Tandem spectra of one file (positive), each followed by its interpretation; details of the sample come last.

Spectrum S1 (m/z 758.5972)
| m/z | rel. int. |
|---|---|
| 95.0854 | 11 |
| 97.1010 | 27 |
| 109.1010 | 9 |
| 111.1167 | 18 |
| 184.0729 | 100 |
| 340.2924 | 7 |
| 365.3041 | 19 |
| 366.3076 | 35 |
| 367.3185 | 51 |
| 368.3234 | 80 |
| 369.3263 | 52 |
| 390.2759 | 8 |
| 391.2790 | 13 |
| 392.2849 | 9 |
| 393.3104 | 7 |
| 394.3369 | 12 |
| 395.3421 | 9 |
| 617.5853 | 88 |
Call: By mass alone: 111.1167 C8H15+, 109.1010 C8H13+, 97.1010 C7H13+, 95.0854 C7H11+. Retention time: 60.5 min.

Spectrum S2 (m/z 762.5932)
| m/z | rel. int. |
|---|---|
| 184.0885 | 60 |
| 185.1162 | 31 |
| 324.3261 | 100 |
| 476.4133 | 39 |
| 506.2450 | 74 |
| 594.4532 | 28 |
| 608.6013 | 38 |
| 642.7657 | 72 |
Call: Tentative composition C42H85NO8P+. This scan alone may not settle the call. Confidence 0.70. Retention time: 60.5 min.
Fragment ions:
- 324.3261: C21H42NO+
- 185.1162: C10H17O3+

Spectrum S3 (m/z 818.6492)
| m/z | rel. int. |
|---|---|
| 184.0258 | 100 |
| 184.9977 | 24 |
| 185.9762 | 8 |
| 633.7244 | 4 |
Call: Tentative composition C46H91NO8P+. The selected precursor is its M+2 isotope peak. Retention time: 60.6 min.

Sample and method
Sample origin: Mus musculus
Instrument: LTQ Orbitrap Velos
Study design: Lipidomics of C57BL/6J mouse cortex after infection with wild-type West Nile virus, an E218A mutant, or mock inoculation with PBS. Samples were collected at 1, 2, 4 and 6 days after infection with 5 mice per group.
Sample metadata: treatment: mock (PBS); material: brain cortex; method: LC-MS/MS lipidomics, positive mode, C18 150 mm; time: 1 days; strain: C57BL/6J; extract: MPLEx chloroform/methanol, lipid phase
Dataset: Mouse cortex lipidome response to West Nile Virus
